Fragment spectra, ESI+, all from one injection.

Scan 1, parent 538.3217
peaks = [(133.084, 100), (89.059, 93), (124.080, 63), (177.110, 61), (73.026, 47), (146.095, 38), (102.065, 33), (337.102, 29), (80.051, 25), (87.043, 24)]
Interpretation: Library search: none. Formula: undetermined. Low-mass fragments fit 89.059 C4H9O2+, 87.043 C4H7O2+, 80.051 C5H6N+. Often a marker: 89.059 (polyethylene glycol unit); isomers are possible. tR 3.9 min.

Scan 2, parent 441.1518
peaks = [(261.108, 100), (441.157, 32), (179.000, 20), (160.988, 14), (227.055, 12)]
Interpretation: Tentative composition C17H31KNaO9+. Another ion of the same compound would help confirm this. Confidence 0.55. tR 4.4 min.
Peak formulas, by exact mass: 261.108 C10H22KO5+

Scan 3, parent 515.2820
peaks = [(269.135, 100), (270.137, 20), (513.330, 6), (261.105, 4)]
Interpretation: Tentative composition C24H44NaO10+. Another ion of the same compound would help confirm this. Confidence 0.68. tR 5.2 min.

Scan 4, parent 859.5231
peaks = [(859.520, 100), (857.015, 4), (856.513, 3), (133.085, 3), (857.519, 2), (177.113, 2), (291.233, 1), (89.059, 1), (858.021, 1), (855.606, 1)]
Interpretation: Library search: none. Formula: undetermined. Low-mass fragments fit 89.059 C4H9O2+. Often a marker: 89.059 (polyethylene glycol unit); isomers are possible. tR 6.4 min.

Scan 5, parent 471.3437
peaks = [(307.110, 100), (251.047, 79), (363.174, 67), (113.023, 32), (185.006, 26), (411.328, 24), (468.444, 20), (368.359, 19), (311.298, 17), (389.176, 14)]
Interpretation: Tentative composition C30H47O4+. A better scan would help confirm this. tR 7.6 min.

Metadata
Source: Homo sapiens
MS platform: maXis
Treatment: after probiotic supplement
Method: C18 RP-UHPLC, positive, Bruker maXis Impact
Material: rectal swab
Clinical group: pregnant
Title: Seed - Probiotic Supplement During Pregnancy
